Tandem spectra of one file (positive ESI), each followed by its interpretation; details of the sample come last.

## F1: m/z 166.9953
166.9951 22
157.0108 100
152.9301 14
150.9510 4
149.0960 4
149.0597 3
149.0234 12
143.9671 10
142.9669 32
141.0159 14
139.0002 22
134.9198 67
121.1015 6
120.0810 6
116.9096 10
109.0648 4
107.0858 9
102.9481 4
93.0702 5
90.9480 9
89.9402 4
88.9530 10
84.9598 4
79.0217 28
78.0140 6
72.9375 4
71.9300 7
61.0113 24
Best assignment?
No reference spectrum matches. No formula scored well. It comes off at 89 s.

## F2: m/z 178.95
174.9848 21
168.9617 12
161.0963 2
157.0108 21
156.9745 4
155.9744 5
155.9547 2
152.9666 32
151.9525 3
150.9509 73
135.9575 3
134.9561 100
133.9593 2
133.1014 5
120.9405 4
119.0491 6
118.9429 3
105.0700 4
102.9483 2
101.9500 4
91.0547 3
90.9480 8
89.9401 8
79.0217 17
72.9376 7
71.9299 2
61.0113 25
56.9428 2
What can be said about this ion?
Likely inorganic or metal-containing ion. (p = 0.80). It comes off at 89 s.

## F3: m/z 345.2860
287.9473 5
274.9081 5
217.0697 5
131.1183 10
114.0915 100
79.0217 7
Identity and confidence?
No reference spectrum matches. No formula scored well. Fragments with one fitting formula: 131.1183 C6H15N2O+, 114.0915 C6H12NO+. It comes off at 91 s.

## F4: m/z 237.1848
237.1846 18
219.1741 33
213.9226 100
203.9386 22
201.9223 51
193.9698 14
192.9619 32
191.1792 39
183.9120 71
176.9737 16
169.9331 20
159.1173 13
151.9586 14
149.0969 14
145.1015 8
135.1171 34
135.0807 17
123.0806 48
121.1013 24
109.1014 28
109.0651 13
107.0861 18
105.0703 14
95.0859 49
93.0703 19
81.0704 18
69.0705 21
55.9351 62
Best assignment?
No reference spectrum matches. No formula scored well. Fragments with one fitting formula: 135.0807 C9H11O+, 123.0806 C8H11O+, 109.1014 C8H13+, 109.0651 C7H9O+, 107.0861 C8H11+, 105.0703 C8H9+, 95.0859 C7H11+, 93.0703 C7H9+, 81.0704 C6H9+. It comes off at 92 s.

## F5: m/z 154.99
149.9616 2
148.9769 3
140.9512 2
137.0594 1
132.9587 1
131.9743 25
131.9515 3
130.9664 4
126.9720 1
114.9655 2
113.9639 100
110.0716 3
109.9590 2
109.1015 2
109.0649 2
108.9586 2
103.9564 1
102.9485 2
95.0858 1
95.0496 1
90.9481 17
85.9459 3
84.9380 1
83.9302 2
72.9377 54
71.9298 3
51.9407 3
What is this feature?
Likely inorganic or metal-containing ion. (p = 0.80). It comes off at 92 s.

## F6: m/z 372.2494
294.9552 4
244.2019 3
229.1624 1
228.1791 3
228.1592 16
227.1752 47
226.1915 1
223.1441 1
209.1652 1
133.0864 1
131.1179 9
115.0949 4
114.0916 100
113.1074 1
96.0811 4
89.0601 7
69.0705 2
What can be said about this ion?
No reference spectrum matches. No formula scored well. Fragments with one fitting formula: 131.1179 C6H15N2O+, 114.0916 C6H12NO+, 89.0601 C4H9O2+. It comes off at 94 s.

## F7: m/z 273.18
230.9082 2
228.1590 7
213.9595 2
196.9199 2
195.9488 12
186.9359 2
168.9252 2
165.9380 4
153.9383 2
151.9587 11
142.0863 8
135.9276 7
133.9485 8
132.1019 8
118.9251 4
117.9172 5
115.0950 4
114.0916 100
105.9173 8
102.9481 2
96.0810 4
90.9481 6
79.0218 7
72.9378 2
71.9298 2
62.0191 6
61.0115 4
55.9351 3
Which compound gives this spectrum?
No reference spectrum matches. No formula scored well. Fragments with one fitting formula: 142.0863 C7H12NO2+, 132.1019 C6H14NO2+, 114.0916 C6H12NO+. It comes off at 94 s.

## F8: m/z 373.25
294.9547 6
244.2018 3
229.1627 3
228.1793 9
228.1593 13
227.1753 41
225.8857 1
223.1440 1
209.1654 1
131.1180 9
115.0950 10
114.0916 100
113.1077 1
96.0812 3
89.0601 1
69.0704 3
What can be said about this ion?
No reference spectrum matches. No formula scored well. Fragments with one fitting formula: 131.1180 C6H15N2O+, 114.0916 C6H12NO+. It comes off at 94 s.

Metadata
Organism or sample type: Euphorbiaceae
Instrument: Q-Exactive Plus
Preparation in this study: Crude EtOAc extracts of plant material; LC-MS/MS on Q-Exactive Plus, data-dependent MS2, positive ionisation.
Method: Q-Exactive Plus, ddMS2, positive mode
Setting: New Caledonia
Extract: ethyl acetate
Material: plant crude extract
Data set: New Caledonian Euphorbiaceae part2
